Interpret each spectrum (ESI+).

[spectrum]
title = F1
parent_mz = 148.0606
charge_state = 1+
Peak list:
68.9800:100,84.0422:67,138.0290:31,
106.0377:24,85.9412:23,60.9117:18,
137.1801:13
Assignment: Best ion formula, uncertain: C5H10NO4+. tR 2.3 min.

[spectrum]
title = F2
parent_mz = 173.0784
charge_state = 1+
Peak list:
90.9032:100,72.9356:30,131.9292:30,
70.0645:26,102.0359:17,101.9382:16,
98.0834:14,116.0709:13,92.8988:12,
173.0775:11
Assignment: Likely inorganic or metal-containing ion. tR 2.3 min.

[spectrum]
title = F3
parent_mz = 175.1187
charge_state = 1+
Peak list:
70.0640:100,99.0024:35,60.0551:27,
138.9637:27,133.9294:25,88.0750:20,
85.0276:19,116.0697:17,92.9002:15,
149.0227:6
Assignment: The ion is C6H15N4O2+. tR 2.3 min.

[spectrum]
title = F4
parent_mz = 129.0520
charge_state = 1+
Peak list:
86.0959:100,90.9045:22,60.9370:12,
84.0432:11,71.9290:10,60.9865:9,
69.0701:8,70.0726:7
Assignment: No formula scored well. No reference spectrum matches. tR 2.3 min.

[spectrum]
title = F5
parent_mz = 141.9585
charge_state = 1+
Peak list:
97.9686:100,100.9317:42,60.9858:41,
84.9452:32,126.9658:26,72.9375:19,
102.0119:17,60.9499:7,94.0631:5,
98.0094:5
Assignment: Likely inorganic or metal-containing ion. tR 2.4 min.

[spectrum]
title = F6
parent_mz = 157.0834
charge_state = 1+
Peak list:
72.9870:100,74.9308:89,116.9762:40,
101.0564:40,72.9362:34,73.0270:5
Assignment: Likely inorganic or metal-containing ion. This scan alone may not settle the call. tR 2.4 min.

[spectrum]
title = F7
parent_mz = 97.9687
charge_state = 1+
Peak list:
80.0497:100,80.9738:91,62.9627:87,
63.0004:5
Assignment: Likely inorganic or metal-containing ion. This scan alone may not settle the call. tR 2.4 min.

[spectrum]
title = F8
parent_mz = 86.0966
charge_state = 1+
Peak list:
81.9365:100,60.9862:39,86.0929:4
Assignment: The ion is C5H12N+. This scan alone may not settle the call. Much of the strong signal is not assigned to this ion. tR 2.5 min.

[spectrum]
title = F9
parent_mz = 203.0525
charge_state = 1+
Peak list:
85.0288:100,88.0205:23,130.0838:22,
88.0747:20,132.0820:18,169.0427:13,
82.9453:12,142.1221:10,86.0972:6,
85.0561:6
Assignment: Best ion formula, uncertain: C6H12NaO6+. This scan alone may not settle the call. Much of the strong signal is not assigned to this ion. tR 2.5 min.

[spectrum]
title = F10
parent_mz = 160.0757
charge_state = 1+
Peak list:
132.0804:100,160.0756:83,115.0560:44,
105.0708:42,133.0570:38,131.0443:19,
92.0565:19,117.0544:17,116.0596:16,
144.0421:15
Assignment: Precursor loses CO to 132.0804. Assigned ions: 132.0804 C9H10N+, 105.0708 C8H9+. The ion is C10H10NO+. tR 2.6 min.

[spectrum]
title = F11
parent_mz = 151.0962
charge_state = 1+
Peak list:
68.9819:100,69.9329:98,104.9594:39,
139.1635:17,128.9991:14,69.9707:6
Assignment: The ion is C6H15O4+. Much of the strong signal is not assigned to this ion. tR 2.6 min.

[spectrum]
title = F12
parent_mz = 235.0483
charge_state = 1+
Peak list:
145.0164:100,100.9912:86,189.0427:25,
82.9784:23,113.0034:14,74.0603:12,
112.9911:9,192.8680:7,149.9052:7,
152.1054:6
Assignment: Likely calcium adduct ion: CaC7H15O6+. tR 2.6 min.

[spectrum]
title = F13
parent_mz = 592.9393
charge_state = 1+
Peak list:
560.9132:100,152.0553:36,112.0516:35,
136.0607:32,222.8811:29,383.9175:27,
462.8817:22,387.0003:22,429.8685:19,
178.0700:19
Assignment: Likely inorganic or metal-containing ion. tR 2.6 min.

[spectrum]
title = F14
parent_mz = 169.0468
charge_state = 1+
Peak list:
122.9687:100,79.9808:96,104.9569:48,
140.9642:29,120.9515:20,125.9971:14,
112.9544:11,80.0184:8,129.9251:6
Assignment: Best ion formula, uncertain: C6H10NaO4+. This scan alone may not settle the call. Much of the strong signal is not assigned to this ion. tR 2.6 min.

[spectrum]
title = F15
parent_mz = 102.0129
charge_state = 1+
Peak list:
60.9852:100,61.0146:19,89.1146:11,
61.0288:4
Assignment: Likely inorganic or metal-containing ion. This scan alone may not settle the call. tR 2.7 min.

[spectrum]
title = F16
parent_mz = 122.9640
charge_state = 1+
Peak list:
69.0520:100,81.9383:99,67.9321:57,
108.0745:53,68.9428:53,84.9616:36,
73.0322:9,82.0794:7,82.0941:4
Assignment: Likely inorganic or metal-containing ion. This scan alone may not settle the call. tR 2.7 min.

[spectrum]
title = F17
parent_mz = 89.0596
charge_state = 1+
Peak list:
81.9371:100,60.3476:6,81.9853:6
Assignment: Best ion formula, uncertain: C4H9O2+. This scan alone may not settle the call. Much of the strong signal is not assigned to this ion. tR 2.7 min.

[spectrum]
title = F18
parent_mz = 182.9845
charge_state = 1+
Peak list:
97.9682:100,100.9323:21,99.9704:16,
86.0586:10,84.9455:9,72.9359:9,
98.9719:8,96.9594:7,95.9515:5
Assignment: Likely inorganic or metal-containing ion. tR 2.7 min.

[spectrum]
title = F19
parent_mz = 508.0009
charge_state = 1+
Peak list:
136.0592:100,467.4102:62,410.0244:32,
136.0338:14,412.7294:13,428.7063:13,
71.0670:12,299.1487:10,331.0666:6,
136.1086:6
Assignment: Precursor loses H3PO4 to 410.0244. Main product ions: 410.0244 C10H14N5O9P2+, 331.0666 C7H16N4O9P+, 136.1086 C4H14N3O2+. Best ion formula, uncertain: C10H17N5O13P3+. tR 2.7 min.

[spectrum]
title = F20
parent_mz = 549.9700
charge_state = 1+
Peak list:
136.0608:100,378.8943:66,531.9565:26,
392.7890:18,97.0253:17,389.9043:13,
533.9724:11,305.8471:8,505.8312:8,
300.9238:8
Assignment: Tentative formulas, best first: C18H12BrF3N3O9+ (score 0.32, explains 64%). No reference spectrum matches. tR 2.7 min.

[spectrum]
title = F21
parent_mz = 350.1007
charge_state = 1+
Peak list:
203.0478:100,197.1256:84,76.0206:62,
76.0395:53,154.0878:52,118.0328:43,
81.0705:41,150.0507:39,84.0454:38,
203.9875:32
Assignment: Low-mass fragments fit 81.0705 C6H9+, 76.0395 C2H6NO2+. No formula scored well. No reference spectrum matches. tR 2.7 min.

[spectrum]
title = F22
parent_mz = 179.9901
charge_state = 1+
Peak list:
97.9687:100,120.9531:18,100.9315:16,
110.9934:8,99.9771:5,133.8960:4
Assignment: Likely inorganic or metal-containing ion. tR 2.7 min.

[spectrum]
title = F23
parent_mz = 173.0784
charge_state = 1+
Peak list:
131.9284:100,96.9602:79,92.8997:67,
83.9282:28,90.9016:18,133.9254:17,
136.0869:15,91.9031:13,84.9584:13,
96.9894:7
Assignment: Likely inorganic or metal-containing ion. This scan alone may not settle the call. tR 2.8 min.

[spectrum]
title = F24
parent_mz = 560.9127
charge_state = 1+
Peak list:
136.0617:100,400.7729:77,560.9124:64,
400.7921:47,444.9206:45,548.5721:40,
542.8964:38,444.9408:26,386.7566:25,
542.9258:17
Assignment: Likely inorganic or metal-containing ion. tR 2.8 min.

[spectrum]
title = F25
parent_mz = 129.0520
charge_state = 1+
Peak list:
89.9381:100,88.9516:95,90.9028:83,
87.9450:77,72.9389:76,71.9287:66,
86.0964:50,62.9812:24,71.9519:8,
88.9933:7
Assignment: Likely inorganic or metal-containing ion. This scan alone may not settle the call. tR 2.8 min.

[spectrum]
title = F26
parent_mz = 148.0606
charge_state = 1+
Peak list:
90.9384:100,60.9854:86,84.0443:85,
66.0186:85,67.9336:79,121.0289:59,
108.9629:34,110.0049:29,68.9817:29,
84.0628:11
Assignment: Precursor loses CH2O2 + H2O to 84.0443. Best ion formula, uncertain: C5H10NO4+. Much of the strong signal is not assigned to this ion. tR 2.8 min.

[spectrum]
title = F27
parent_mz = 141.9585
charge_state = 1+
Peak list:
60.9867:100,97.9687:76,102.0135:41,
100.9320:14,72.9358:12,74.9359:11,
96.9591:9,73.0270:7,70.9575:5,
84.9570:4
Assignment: Likely inorganic or metal-containing ion. tR 2.9 min.

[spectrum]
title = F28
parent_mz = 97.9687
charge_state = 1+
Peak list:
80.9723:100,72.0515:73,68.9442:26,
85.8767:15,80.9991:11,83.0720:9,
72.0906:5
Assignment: Likely inorganic or metal-containing ion. tR 2.9 min.

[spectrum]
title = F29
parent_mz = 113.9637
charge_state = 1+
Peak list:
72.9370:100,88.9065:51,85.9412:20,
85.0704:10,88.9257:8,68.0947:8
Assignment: Likely inorganic or metal-containing ion. tR 2.9 min.

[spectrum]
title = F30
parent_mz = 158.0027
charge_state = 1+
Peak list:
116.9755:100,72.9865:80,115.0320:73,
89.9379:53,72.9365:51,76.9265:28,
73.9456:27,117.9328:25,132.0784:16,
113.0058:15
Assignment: Likely inorganic or metal-containing ion. tR 2.9 min.

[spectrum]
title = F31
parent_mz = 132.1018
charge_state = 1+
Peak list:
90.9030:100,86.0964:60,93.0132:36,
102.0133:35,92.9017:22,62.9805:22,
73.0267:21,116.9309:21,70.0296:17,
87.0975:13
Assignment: Precursor loses CH2O2 to 86.0964. Assigned ions: 86.0964 C5H12N+, 70.0296 C3H4NO+. Likely formula C6H13NO2 ([M+H]+, ion C6H14NO2+). Much of the strong signal is not assigned to this ion. tR 2.9 min.

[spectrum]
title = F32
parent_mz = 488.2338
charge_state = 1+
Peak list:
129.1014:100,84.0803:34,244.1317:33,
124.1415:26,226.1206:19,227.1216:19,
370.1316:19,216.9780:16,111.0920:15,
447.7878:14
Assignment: Fragment formulas: 129.1014 C6H13N2O+, 111.0920 C6H11N2+, 84.0803 C5H10N+. Best ion formula, uncertain: C20H34N5O9+. tR 2.9 min.
Ranked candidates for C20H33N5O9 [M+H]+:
- Ac-SDKP, CC(=O)NC(CO)C(=O)NC(CC(=O)O)C(=O)NC(CCCCN)C(=O)N1CCCC1C(=O)O (46%)
- something else (54%)

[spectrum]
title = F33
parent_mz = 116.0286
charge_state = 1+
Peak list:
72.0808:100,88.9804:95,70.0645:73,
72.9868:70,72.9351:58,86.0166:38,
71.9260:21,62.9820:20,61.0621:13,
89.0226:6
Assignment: No formula scored well. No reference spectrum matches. tR 2.9 min.

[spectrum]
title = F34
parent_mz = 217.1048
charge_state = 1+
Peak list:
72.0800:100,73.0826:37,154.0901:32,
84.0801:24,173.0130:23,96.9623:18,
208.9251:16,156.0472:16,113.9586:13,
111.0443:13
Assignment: Low-mass fragments fit 84.0801 C5H10N+, 72.0800 C4H10N+. Possible markers: 84.0801 (lysine or pipecolate immonium). No formula scored well. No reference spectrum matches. tR 3.1 min.

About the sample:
Sample origin: Homo sapiens
Acquired on: 6540 Q-TOF LC/MS
Study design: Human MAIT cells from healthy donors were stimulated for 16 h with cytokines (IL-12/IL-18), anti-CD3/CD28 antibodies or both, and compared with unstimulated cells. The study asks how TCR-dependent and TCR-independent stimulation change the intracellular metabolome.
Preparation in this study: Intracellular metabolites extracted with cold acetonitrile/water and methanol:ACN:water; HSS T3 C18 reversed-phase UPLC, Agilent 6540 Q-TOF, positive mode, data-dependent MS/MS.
Treatment: unstimulated control
Material: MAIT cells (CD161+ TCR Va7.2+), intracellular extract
Time: 16 h
Study: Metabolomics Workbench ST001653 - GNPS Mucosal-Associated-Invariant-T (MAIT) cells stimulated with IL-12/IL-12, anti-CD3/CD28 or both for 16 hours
